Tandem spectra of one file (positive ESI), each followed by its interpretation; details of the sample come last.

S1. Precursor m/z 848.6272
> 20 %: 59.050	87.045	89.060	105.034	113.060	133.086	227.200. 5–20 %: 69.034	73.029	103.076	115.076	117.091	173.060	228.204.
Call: By mass alone: 89.060 C4H9O2+, 87.045 C4H7O2+, 73.029 C3H5O2+, 59.050 C3H7O+. Elutes at 29.8 min.

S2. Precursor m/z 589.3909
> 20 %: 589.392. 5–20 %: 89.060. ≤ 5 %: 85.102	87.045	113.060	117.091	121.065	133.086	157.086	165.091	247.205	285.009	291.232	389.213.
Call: Tentatively CCCCCCCCCCCC(=O)OCCOCCOCCOCCOCCOCCOCCOCCOC or a related isomer (C29H58O10, [M+Na]+). This ion alone may not settle the call. Elutes at 29.7 min.
Annotated peaks: m/z 85.102 C6H13+; m/z 87.045 C4H7O2+; m/z 89.060 C4H9O2+; m/z 113.060 C6H9O2+; m/z 117.091 C6H13O2+; m/z 121.065 C8H9O+; m/z 157.086 C8H13O3+; m/z 389.213 C17H34NaO8+; m/z 589.392 C29H58NaO10+ (precursor)

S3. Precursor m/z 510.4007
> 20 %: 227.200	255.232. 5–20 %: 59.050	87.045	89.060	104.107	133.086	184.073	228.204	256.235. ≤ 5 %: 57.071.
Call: Tentatively CCCCCCCCCCCCCC(=O)OCCOCCOCCOCCOCCOCCO or a related isomer (C26H52O8, [M+NH4]+). Elutes at 29.7 min.
Annotated peaks: m/z 59.050 C3H7O+; m/z 87.045 C4H7O2+; m/z 89.060 C4H9O2+; m/z 227.200 C14H27O2+; m/z 255.232 C16H31O2+
Ranked candidates for C26H52O8 [M+NH4]+: CCCCCCCCCCCCCC(=O)OCCOCCOCCOCCOCCOCCO (63%); other (37%)

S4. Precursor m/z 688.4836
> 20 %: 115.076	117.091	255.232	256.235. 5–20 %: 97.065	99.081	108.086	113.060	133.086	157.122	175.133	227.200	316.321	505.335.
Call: Formula candidates: C37H71NO8P+ (94% of fragment height). Elutes at 29.6 min.

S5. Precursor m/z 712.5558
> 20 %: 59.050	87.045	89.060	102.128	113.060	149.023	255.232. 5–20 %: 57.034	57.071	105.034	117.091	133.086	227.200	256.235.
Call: By mass alone: 102.128 C6H16N+, 89.060 C4H9O2+, 87.045 C4H7O2+, 59.050 C3H7O+, 57.071 C4H9+, 57.034 C3H5O+. Elutes at 29.5 min.

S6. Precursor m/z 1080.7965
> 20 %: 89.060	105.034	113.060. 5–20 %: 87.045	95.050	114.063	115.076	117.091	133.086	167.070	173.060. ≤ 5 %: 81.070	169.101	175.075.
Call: By mass alone: 89.060 C4H9O2+, 87.045 C4H7O2+. Elutes at 29.7 min.

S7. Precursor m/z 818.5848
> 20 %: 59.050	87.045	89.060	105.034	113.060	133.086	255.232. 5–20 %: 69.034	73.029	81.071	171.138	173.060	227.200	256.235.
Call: Best ion formula, uncertain: C40H84NO15+. Elutes at 29.6 min.
Annotated peaks: m/z 59.050 C3H7O+; m/z 69.034 C4H5O+; m/z 73.029 C3H5O2+; m/z 81.071 C6H9+; m/z 87.045 C4H7O2+; m/z 89.060 C4H9O2+; m/z 105.034 C7H5O+; m/z 113.060 C6H9O2+; m/z 171.138 C10H19O2+; m/z 227.200 C14H27O2+; m/z 255.232 C16H31O2+
Ranked candidates for C40H80O15 [M+NH4]+: CCCCCCCCCCCCCC(=O)OCCOCCOCCOCCOCCOCCOCCOCCOCCOCCOCCOCCOCCO (28%); other (72%)

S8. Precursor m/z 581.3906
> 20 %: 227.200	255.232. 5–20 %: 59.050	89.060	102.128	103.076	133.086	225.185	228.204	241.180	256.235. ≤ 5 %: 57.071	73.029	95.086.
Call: By mass alone: 102.128 C6H16N+, 89.060 C4H9O2+, 59.050 C3H7O+. Elutes at 29.5 min.

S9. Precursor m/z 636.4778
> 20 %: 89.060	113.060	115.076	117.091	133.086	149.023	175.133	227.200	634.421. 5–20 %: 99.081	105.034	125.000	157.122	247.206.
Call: By mass alone: 89.060 C4H9O2+. Elutes at 29.8 min.

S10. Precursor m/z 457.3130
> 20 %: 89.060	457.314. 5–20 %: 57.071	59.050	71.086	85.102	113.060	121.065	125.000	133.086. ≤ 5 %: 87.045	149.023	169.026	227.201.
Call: By mass alone: 89.060 C4H9O2+, 87.045 C4H7O2+, 85.102 C6H13+, 71.086 C5H11+, 59.050 C3H7O+, 57.071 C4H9+. Elutes at 29.8 min.

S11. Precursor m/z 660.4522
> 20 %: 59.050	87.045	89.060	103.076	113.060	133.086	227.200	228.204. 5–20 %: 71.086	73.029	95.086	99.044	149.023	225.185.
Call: By mass alone: 89.060 C4H9O2+, 87.045 C4H7O2+, 73.029 C3H5O2+, 71.086 C5H11+, 59.050 C3H7O+. Elutes at 29.5 min.

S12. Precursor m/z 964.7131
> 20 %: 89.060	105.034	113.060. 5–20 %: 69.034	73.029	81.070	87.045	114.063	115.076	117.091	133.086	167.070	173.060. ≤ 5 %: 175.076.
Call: By mass alone: 89.060 C4H9O2+, 87.045 C4H7O2+, 73.029 C3H5O2+. Elutes at 29.7 min.

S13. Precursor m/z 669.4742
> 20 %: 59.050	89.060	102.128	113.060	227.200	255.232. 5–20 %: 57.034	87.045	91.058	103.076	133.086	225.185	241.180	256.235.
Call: By mass alone: 102.128 C6H16N+, 89.060 C4H9O2+, 87.045 C4H7O2+, 59.050 C3H7O+, 57.034 C3H5O+. Elutes at 29.5 min.

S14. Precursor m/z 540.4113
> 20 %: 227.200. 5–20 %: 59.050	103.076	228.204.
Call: Tentatively CCCCCCCCCCCC(=O)OCCOCCOCCOCCOCCOCCOCCOC or a related isomer (C27H54O9, [M+NH4]+). Likely class: Fatty Acyls. Elutes at 29.8 min.
Annotated peaks: m/z 59.050 C3H7O+; m/z 103.076 C5H11O2+; m/z 227.200 C14H27O2+
Ranked candidates for C27H54O9 [M+NH4]+: CCCCCCCCCCCC(=O)OCCOCCOCCOCCOCCOCCOCCOC (41%); other (59%)

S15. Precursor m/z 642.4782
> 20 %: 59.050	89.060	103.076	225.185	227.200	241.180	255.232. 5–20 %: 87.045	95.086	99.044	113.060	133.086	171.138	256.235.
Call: Ion C32H68NO11+, likely [M+NH4]+ of C32H64O11; structure open. Elutes at 29.5 min.
Annotated peaks: m/z 59.050 C3H7O+; m/z 87.045 C4H7O2+; m/z 89.060 C4H9O2+; m/z 95.086 C7H11+; m/z 99.044 C5H7O2+; m/z 103.076 C5H11O2+; m/z 113.060 C6H9O2+; m/z 171.138 C10H19O2+; m/z 225.185 C14H25O2+; m/z 227.200 C14H27O2+; m/z 241.180 C14H25O3+; m/z 255.232 C16H31O2+
Ranked candidates for C32H64O11 [M+NH4]+: CCCCCCCCCCCCCC(=O)OCCOCCOCCOCCOCCOCCOCCOCCOCCO (52%); other (48%)

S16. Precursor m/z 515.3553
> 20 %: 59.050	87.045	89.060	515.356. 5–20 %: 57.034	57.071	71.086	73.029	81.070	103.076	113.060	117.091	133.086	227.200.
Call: By mass alone: 89.060 C4H9O2+, 87.045 C4H7O2+, 81.070 C6H9+, 73.029 C3H5O2+, 71.086 C5H11+, 59.050 C3H7O+, 57.071 C4H9+, 57.034 C3H5O+. Formula candidates: C28H51O8+ (100% of fragment height). Elutes at 29.7 min.

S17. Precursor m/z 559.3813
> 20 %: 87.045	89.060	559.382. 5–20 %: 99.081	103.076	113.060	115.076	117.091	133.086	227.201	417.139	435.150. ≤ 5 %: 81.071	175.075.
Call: Tentatively CCCCCCCCCCCCCC(=O)OCCOCCOCCOCCOCCOCCOCCO or a related isomer (C28H56O9, [M+Na]+). Likely class: Fatty Acyls. This ion alone may not settle the call. Elutes at 29.5 min.
Annotated peaks: m/z 81.071 C6H9+; m/z 87.045 C4H7O2+; m/z 89.060 C4H9O2+; m/z 99.081 C6H11O+; m/z 103.076 C5H11O2+; m/z 113.060 C6H9O2+; m/z 115.076 C6H11O2+; m/z 117.091 C6H13O2+; m/z 227.201 C14H27O2+; m/z 559.382 C28H56NaO9+ (precursor)

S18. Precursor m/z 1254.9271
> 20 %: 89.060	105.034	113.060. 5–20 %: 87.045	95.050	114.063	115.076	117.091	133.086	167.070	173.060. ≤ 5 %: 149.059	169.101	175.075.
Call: By mass alone: 89.060 C4H9O2+, 87.045 C4H7O2+. Elutes at 29.8 min.

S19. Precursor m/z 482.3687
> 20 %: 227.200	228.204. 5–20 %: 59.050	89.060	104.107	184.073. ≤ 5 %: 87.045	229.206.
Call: Tentatively CCCCCCCCCCCC(=O)OCCOCCOCCOCCOCCOCCO or a related isomer (C24H48O8, [M+NH4]+). Elutes at 29.8 min.
Annotated peaks: m/z 59.050 C3H7O+; m/z 89.060 C4H9O2+; m/z 227.200 C14H27O2+
Ranked candidates for C24H48O8 [M+NH4]+: CCCCCCCCCCCC(=O)OCCOCCOCCOCCOCCOCCO (51%); other (49%)

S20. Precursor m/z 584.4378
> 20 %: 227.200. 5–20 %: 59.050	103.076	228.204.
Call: Likely CCCCCCCCCCCC(=O)OCCOCCOCCOCCOCCOCCOCCOCCOC or a close isomer (C29H58O10, [M+NH4]+). Likely class: Fatty Acyls. Elutes at 29.7 min.
Annotated peaks: m/z 59.050 C3H7O+; m/z 103.076 C5H11O2+; m/z 227.200 C14H27O2+
Ranked candidates for C29H58O10 [M+NH4]+: CCCCCCCCCCCC(=O)OCCOCCOCCOCCOCCOCCOCCOCCOC (73%); other (27%)

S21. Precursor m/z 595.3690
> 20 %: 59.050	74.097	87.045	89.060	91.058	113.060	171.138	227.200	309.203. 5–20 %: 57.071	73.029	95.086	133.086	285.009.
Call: By mass alone: 89.060 C4H9O2+, 87.045 C4H7O2+, 74.097 C4H12N+, 73.029 C3H5O2+, 59.050 C3H7O+, 57.071 C4H9+. Elutes at 29.6 min.

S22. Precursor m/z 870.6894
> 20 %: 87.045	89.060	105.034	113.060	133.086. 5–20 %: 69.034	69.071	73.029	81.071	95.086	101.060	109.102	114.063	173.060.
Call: By mass alone: 89.060 C4H9O2+, 87.045 C4H7O2+, 81.071 C6H9+, 73.029 C3H5O2+, 69.071 C5H9+. Elutes at 29.7 min.

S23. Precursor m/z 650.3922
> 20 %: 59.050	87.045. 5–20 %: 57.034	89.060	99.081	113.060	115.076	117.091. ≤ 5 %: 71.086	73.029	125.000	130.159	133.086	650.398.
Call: By mass alone: 89.060 C4H9O2+, 87.045 C4H7O2+, 59.050 C3H7O+, 57.034 C3H5O+. Elutes at 29.5 min.

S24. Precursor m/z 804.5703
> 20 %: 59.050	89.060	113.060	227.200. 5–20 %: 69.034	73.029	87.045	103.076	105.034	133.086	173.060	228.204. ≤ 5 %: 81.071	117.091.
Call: Tentatively CCCCCCCCCCCC(=O)OCCOCCOCCOCCOCCOCCOCCOCCOCCOCCOCCOCCOCCOC or a related isomer (C39H78O15, [M+NH4]+). Elutes at 29.7 min.
Annotated peaks: m/z 59.050 C3H7O+; m/z 69.034 C4H5O+; m/z 73.029 C3H5O2+; m/z 81.071 C6H9+; m/z 87.045 C4H7O2+; m/z 89.060 C4H9O2+; m/z 103.076 C5H11O2+; m/z 105.034 C7H5O+; m/z 113.060 C6H9O2+; m/z 117.091 C6H13O2+; m/z 227.200 C14H27O2+
Ranked candidates for C39H78O15 [M+NH4]+: CCCCCCCCCCCC(=O)OCCOCCOCCOCCOCCOCCOCCOCCOCCOCCOCCOCCOCCOC (69%); other (31%)

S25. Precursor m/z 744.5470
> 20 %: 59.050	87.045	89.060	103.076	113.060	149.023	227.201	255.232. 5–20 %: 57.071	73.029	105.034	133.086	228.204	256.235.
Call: Best ion formula, uncertain: C37H78NO13+. This spectrum alone may not be enough to confirm it. Elutes at 29.7 min.
Annotated peaks: m/z 57.071 C4H9+; m/z 59.050 C3H7O+; m/z 73.029 C3H5O2+; m/z 87.045 C4H7O2+; m/z 89.060 C4H9O2+; m/z 103.076 C5H11O2+; m/z 105.034 C7H5O+; m/z 113.060 C6H9O2+; m/z 227.201 C14H27O2+; m/z 255.232 C16H31O2+
Ranked candidates for C37H74O13 [M+NH4]+: CCCCCCCCCCCCCC(=O)OCCOCCOCCOCCOCCOCCOCCOCCOCCOCCOCCOC (in silico) (13%); other (87%)

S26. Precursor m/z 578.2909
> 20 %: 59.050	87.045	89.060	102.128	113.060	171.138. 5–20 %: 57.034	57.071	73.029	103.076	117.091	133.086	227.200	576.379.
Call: By mass alone: 102.128 C6H16N+, 89.060 C4H9O2+, 87.045 C4H7O2+, 73.029 C3H5O2+, 59.050 C3H7O+, 57.071 C4H9+, 57.034 C3H5O+. Elutes at 29.6 min.

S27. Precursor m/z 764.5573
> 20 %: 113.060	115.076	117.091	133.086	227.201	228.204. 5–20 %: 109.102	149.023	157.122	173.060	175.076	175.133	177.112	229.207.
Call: Best ion formula, uncertain: C44H79NO7P+. Elutes at 29.8 min.
Annotated peaks: m/z 109.102 C8H13+; m/z 113.060 C6H9O2+; m/z 115.076 C6H11O2+; m/z 117.091 C6H13O2+; m/z 157.122 C9H17O2+; m/z 175.076 C11H11O2+; m/z 175.133 C9H19O3+; m/z 227.201 C14H27O2+

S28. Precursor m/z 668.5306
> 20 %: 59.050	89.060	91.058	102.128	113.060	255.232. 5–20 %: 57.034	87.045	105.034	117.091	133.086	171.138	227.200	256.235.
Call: By mass alone: 102.128 C6H16N+, 89.060 C4H9O2+, 87.045 C4H7O2+, 59.050 C3H7O+, 57.034 C3H5O+. Elutes at 29.8 min.

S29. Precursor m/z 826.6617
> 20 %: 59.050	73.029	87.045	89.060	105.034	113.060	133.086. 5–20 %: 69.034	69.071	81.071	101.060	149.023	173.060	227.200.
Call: By mass alone: 89.060 C4H9O2+, 87.045 C4H7O2+, 81.071 C6H9+, 73.029 C3H5O2+, 69.071 C5H9+, 59.050 C3H7O+. Elutes at 29.8 min.

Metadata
Organism or sample type: Theonella swinhoei
Instrument: Q Exactive
Strain: yellow chemotype
Data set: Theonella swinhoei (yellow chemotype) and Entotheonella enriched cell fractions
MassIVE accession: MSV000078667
